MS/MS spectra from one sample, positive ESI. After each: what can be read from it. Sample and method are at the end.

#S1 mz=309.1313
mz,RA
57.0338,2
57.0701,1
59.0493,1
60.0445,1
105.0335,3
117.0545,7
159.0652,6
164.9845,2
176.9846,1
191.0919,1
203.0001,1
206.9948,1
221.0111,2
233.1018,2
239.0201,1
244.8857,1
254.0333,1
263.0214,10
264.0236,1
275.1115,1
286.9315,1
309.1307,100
Fragments with one fitting formula: 117.0545 C5H9O3+, 60.0445 C2H6NO+, 59.0493 C3H7O+, 57.0701 C4H9+, 57.0338 C3H5O+. RT 2.3 min.

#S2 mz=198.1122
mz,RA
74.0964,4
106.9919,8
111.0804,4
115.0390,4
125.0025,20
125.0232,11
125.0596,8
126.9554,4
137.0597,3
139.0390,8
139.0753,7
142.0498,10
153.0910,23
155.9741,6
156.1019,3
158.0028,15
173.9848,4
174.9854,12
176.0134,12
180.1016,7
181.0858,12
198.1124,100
Tentative composition C10H16NO3+. (p = 0.76). RT 2.3 min.
Annotated peaks: m/z 74.0964 C4H12N+ loss of C6H4O3; m/z 111.0804 C7H11O+ loss of C3H5NO2; m/z 115.0390 C5H7O3+ loss of C5H9N; m/z 125.0232 C6H5O3+ loss of C4H11N; m/z 125.0596 C7H9O2+ loss of C3H7NO; m/z 137.0597 C8H9O2+ loss of C2H7NO; m/z 139.0390 C7H7O3+ loss of C3H9N; m/z 139.0753 C8H11O2+ loss of C2H5NO; m/z 142.0498 C6H8NO3+ loss of C4H8; m/z 153.0910 C9H13O2+ loss of CH3NO; m/z 156.1019 C8H14NO2+ loss of C2H2O; m/z 180.1016 C10H14NO2+ loss of H2O; m/z 181.0858 C10H13O3+ loss of NH3; m/z 198.1124 precursor

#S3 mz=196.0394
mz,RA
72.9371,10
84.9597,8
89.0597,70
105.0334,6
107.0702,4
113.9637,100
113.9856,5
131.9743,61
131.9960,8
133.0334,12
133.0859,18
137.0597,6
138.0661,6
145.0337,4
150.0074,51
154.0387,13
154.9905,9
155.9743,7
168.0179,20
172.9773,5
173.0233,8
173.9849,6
Unassigned. RT 2.3 min.

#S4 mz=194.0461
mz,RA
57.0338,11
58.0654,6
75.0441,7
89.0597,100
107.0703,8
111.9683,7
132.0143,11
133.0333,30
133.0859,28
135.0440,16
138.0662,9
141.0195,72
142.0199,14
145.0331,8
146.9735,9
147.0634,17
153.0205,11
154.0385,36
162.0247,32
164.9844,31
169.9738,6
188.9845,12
Likely calcium adduct ion: CaC6H13NO2Na+. (p = 0.53). RT 2.3 min.

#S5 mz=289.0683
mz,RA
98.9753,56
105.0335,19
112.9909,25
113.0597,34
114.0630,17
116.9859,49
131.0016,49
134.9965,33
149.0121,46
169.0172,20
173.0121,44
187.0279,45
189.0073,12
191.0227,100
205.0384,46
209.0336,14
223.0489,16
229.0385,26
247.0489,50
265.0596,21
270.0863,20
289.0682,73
Tentative composition C10H18KO7+. This ion alone may not settle the call. Some main peaks are unassigned, so the spectrum may be mixed. RT 2.3 min.

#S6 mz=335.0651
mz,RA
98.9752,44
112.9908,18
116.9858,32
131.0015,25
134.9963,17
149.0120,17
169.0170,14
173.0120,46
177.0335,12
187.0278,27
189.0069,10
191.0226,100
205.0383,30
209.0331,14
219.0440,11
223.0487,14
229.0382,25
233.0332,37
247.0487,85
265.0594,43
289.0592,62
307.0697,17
Reads as metal adduct ion. (p = 0.75). RT 2.3 min.

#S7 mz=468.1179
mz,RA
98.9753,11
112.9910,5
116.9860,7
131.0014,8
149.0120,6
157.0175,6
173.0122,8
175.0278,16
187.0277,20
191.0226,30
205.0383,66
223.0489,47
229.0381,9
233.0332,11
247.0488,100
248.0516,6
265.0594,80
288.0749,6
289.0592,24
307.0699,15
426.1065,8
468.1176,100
Ranked ion formulas (unconfirmed): C17H28NO10P2+ (97% of fragment height). RT 2.3 min.

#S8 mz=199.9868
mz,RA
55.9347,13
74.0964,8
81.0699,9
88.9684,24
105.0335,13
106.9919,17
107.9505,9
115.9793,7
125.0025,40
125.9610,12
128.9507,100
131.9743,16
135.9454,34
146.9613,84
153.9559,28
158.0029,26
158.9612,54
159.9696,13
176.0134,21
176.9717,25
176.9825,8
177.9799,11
Reads as inorganic or metal-containing ion. (p = 0.80). RT 2.3 min.

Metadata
Sample origin: Baboon
Acquired on: Q Exactive
Preparation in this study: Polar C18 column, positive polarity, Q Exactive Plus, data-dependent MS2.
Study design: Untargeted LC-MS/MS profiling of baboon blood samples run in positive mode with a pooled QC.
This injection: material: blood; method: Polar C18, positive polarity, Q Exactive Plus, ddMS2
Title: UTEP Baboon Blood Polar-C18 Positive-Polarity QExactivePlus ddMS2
